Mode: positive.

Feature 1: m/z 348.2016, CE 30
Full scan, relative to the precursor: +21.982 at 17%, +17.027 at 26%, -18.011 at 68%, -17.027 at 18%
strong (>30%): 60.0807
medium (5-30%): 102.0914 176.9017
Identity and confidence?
Tentative composition C16H30NO7+. Estimated probability 0.72. It comes off at 0.7 min.
Peak formulas, by exact mass: 102.0914 = C5H12NO+; 60.0807 = C3H10N+

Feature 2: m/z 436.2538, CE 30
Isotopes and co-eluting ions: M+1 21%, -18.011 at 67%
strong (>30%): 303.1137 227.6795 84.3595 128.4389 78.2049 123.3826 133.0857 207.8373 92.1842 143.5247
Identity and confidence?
Tentative composition C20H38NO9+. A better scan would help confirm this. Much of the strong signal is not assigned to this ion. It comes off at 0.7 min.

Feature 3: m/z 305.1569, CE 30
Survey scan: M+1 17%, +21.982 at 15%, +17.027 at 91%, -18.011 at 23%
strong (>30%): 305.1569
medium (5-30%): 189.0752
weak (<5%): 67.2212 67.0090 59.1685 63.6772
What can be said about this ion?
The ion is C12H26NaO7+. Another ion of the same compound would help confirm this. It comes off at 0.6 min.

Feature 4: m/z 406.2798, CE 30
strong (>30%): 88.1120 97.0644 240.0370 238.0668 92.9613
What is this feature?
Tentative composition C20H40NO7+. A better scan would help confirm this. Estimated probability 0.86. The spectrum may be mixed. It comes off at 0.6 min.
Peak formulas, by exact mass: 97.0644 = C6H9O+; 88.1120 = C5H14N+

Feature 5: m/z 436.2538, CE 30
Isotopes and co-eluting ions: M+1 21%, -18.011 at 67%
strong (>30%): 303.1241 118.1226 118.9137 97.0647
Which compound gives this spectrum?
Tentative composition C20H38NO9+. A better scan would help confirm this. Much of the strong signal is not assigned to this ion. It comes off at 0.7 min.

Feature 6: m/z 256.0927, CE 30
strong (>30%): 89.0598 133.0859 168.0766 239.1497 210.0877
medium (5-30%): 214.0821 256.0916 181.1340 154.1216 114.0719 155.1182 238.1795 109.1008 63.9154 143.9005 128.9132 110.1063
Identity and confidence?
Likely formula C10H13N3O5 ([M+H]+, ion C10H14N3O5+). The spectrum may be mixed. It comes off at 0.7 min.

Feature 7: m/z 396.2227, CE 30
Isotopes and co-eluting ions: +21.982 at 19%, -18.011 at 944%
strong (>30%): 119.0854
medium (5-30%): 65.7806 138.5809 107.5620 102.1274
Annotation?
The ion is C17H34NO9+. Another ion of the same compound would help confirm this. Estimated probability 0.92. It comes off at 0.6 min.
Peak formulas, by exact mass: 119.0854 = C9H11+; 102.1274 = C6H16N+

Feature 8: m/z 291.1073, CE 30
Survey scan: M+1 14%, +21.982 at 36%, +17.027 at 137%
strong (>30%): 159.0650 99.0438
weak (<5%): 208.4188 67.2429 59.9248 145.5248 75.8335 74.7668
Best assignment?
Likely formula C12H18O8 ([M+H]+, ion C12H19O8+). Estimated probability 0.94. It comes off at 0.6 min.
Peak formulas, by exact mass: 159.0650 = C7H11O4+; 99.0438 = C5H7O2+

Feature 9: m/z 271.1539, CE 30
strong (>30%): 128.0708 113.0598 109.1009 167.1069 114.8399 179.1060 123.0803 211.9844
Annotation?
Tentative composition C14H23O5+. Another ion of the same compound would help confirm this. Estimated probability 0.77. The spectrum may be mixed. It comes off at 0.6 min.
Peak formulas, by exact mass: 179.1060 = C11H15O2+ (loss of C3H8O3); 167.1069 = C10H15O2+; 123.0803 = C8H11O+; 113.0598 = C6H9O2+; 109.1009 = C8H13+

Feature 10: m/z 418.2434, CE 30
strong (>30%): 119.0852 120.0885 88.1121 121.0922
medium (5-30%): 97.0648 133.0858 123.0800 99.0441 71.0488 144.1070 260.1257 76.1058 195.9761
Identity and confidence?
Tentative composition C20H36NO8+. A better scan would help confirm this. Estimated probability 0.84. The spectrum may be mixed. It comes off at 0.6 min.
Peak formulas, by exact mass: 133.0858 = C6H13O3+; 123.0800 = C8H11O+; 119.0852 = C9H11+; 99.0441 = C5H7O2+; 97.0648 = C6H9O+; 88.1121 = C5H14N+; 71.0488 = C4H7O+

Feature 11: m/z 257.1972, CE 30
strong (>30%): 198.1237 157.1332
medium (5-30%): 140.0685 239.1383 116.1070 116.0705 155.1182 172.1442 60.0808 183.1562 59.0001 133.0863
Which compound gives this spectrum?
The ion is C12H25N4O2+. A better scan would help confirm this. Estimated probability 0.91. The spectrum may be mixed. It comes off at 0.7 min.
Peak formulas, by exact mass: 198.1237 = C9H16N3O2+ (loss of C3H9N); 172.1442 = C8H18N3O+ (loss of C4H7NO); 157.1332 = C8H17N2O+; 155.1182 = C8H15N2O+; 140.0685 = C5H8N4O+•; 116.1070 = C6H14NO+; 116.0705 = C5H10NO2+; 60.0808 = C3H10N+

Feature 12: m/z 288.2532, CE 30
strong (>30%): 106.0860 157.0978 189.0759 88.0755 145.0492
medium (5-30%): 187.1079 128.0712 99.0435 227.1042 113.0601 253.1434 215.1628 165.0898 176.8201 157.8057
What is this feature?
Likely formula C16H33NO3 ([M+H]+, ion C16H34NO3+). Much of the strong signal is not assigned to this ion. The spectrum may be mixed. It comes off at 0.6 min.

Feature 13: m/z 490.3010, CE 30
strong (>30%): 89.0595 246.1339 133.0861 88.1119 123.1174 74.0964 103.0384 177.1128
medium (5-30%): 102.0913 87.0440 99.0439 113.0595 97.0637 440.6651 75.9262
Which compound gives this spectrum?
Fragments with one fitting formula: 133.0861 C6H13O3+, 113.0595 C6H9O2+, 103.0384 C4H7O3+, 102.0913 C5H12NO+, 99.0439 C5H7O2+, 89.0595 C4H9O2+, 88.1119 C5H14N+, 87.0440 C4H7O2+, 74.0964 C4H12N+. No confident formula. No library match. The spectrum may be mixed. It comes off at 0.6 min.

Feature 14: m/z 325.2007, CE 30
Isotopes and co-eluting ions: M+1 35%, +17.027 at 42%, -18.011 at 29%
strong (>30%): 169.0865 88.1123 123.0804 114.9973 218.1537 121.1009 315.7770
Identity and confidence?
The ion is C18H29O5+. A better scan would help confirm this. Much of the strong signal is not assigned to this ion. It comes off at 0.6 min.

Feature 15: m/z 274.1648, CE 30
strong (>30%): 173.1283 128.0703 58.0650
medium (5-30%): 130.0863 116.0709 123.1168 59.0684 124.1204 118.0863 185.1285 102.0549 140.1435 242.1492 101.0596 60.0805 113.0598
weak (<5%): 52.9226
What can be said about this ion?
Fragments with one fitting formula: 140.1435 C9H18N+, 130.0863 C6H12NO2+, 128.0703 C6H10NO2+, 123.1168 C9H15+, 118.0863 C5H12NO2+, 116.0709 C5H10NO2+, 113.0598 C6H9O2+, 102.0549 C4H8NO2+, 101.0596 C5H9O2+, 60.0805 C3H10N+, 58.0650 C3H8N+. No confident formula. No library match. The spectrum may be mixed. It comes off at 0.7 min.

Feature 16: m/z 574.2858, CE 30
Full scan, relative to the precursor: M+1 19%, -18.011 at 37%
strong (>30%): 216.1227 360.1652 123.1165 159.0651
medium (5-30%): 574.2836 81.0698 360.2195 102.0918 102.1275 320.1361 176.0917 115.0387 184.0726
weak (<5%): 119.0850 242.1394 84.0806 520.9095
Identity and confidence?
Tentative composition C27H44NO12+. Estimated probability 0.78. It comes off at 0.7 min.
Peak formulas, by exact mass: 574.2836 = C27H44NO12+ (precursor); 360.1652 = C16H26NO8+; 216.1227 = C10H18NO4+; 176.0917 = C7H14NO4+; 159.0651 = C7H11O4+; 123.1165 = C9H15+; 119.0850 = C9H11+; 115.0387 = C5H7O3+; 102.1275 = C6H16N+; 102.0918 = C5H12NO+; 81.0698 = C6H9+

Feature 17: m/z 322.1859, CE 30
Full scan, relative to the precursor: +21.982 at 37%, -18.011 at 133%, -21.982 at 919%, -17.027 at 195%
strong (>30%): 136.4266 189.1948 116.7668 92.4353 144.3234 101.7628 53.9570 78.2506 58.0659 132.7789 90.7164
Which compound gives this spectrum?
Tentative composition C14H28NO7+. A better scan would help confirm this. Much of the strong signal is not assigned to this ion. It comes off at 0.7 min.

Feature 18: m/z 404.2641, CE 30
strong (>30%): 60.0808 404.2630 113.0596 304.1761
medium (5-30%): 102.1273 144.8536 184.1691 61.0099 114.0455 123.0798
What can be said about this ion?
Tentative composition C20H38NO7+. A better scan would help confirm this. Estimated probability 0.84. The spectrum may be mixed. It comes off at 0.7 min.
Peak formulas, by exact mass: 404.2630 = C20H38NO7+ (precursor); 184.1691 = C11H22NO+; 123.0798 = C8H11O+; 114.0455 = C9H6+•; 113.0596 = C6H9O2+; 102.1273 = C6H16N+; 60.0808 = C3H10N+

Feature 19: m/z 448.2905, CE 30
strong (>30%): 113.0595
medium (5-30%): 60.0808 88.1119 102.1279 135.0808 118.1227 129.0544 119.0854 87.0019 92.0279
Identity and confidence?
Fragments with one fitting formula: 129.0544 C6H9O3+, 119.0854 C9H11+, 118.1227 C6H16NO+, 113.0595 C6H9O2+, 102.1279 C6H16N+, 88.1119 C5H14N+, 60.0808 C3H10N+. No confident formula. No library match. The spectrum may be mixed. It comes off at 0.7 min.

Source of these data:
Sample origin: Caenorhabditis elegans
Instrument: Thermo Orbitrap ID-X Tribrid
Study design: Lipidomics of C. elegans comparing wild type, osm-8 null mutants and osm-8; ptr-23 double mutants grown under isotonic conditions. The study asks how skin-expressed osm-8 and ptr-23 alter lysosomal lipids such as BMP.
Material: whole worms (day 1 adults)
Genotype: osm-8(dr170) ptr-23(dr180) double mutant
Method: positive mode lipidomics, C18
Medium: NGM plates with OP50, 51 mM NaCl
Time: day 1 adult
Dataset: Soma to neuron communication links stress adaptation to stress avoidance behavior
